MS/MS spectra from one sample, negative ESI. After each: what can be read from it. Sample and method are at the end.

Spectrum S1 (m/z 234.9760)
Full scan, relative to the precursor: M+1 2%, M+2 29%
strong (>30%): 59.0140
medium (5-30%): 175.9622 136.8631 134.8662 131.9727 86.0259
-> Reads as inorganic or metal-containing ion. A better scan would help confirm this. Confidence 0.78. Observed at 7.1 min. CE 77.

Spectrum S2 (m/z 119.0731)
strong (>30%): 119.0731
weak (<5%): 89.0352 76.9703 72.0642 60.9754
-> Reads as inorganic or metal-containing ion. A better scan would help confirm this. Confidence 0.78. Observed at 7.2 min. CE 77.

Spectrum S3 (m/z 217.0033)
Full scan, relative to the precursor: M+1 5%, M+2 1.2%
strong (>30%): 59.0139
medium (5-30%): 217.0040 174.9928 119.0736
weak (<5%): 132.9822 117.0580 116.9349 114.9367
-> Candidate ion formulas, none certain: C4H11O6P2- (61% of fragment height); C5H5N4O4S- (61% of fragment height). If right, neutral C4H12O6P2, [M-H]-. If C4H11O6P2-: fragment formulas: 174.9928 C2H9O5P2-, 59.0139 C2H3O2-. Neutral losses: C2H2O to 174.9928. Observed at 7.2 min. CE 77.

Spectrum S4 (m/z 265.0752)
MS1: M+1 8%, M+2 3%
strong (>30%): 59.0138 [C2H3O2-]
medium (5-30%): 130.8918 95.1288 59.9134 59.0108 53.0507
-> C10H17O6S-; most likely C10H18O6S as [M-H]-. No structure assigned. A better scan would help confirm this. Confidence 0.71. Observed at 7.2 min. CE 77.

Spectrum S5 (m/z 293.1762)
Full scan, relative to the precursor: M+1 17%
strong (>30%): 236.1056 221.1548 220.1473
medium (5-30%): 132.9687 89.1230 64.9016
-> Candidate ion formulas, none certain: C17H25O4- (76% of fragment height). Observed at 7.2 min. CE 77.

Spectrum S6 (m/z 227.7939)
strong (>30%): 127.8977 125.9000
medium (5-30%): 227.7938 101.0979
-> Reads as inorganic or metal-containing ion. A better scan would help confirm this. Confidence 0.78. Observed at 7.2 min. CE 77.

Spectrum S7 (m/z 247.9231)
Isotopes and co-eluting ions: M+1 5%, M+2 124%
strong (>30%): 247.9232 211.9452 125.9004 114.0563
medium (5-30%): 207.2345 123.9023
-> Reads as inorganic or metal-containing ion. Confidence 0.80. Observed at 7.2 min. CE 77.

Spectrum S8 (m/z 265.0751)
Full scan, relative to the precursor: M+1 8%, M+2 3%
strong (>30%): 59.0140 [C2H3O2-]
medium (5-30%): 164.8244 148.9955 130.1127
-> C10H17O6S-; most likely C10H18O6S as [M-H]-. No structure assigned. A better scan would help confirm this. Confidence 0.73. Observed at 7.2 min. CE 77.

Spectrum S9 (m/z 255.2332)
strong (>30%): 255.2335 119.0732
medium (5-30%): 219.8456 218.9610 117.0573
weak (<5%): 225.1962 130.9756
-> Ion formula probably C16H31O2-. The spectrum may be mixed. Observed at 7.2 min. CE 77.

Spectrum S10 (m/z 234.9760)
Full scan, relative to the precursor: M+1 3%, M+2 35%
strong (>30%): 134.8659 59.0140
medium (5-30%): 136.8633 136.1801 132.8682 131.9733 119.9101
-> Reads as inorganic or metal-containing ion. A better scan would help confirm this. Confidence 0.78. Observed at 7.3 min. CE 77.

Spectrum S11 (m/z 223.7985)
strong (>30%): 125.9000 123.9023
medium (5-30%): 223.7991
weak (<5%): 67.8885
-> Reads as inorganic or metal-containing ion. Confidence 0.65. Observed at 7.3 min. CE 77.

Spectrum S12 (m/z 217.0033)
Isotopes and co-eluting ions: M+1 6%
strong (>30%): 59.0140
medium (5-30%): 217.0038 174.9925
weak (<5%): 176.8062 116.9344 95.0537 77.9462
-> Neutral losses: C2H2O to 174.9925. Observed at 7.3 min. CE 77.

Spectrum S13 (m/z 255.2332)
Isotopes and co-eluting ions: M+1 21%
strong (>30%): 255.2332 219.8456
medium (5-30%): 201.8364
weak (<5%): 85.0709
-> Composition C16H31O2-; not identified further. Much of the strong signal is not assigned to this ion. Observed at 7.3 min. CE 77.

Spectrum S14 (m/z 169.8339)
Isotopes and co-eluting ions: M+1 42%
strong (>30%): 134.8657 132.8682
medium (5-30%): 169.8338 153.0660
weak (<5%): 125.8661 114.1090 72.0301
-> Reads as inorganic or metal-containing ion. Confidence 0.80. Observed at 7.3 min. CE 77.

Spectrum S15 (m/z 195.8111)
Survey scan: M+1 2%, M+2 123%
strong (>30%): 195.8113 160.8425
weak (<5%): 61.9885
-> Reads as inorganic or metal-containing ion. A better scan would help confirm this. Confidence 0.74. Observed at 7.3 min. CE 77.

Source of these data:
Acquired on: Thermo Orbitrap Exploris 240
Sample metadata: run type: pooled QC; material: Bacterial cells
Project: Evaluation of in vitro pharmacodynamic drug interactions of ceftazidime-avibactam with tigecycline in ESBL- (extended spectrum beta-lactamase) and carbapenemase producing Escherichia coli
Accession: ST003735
